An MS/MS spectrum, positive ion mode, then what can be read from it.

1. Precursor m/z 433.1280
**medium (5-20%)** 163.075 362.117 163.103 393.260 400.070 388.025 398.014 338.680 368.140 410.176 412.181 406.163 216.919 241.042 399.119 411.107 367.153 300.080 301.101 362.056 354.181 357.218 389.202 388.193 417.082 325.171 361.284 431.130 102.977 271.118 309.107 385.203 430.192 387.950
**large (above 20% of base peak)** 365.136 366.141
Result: Best ion formula, uncertain: C23H22NaO7+. Elutes at 583 s.
Fragment ions: 309.107 C17H18NaO4+; 163.075 C10H11O2+

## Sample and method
Sample origin: Actinomyces meyeri
Instrument: maXis
Material: biofilm extract
Project: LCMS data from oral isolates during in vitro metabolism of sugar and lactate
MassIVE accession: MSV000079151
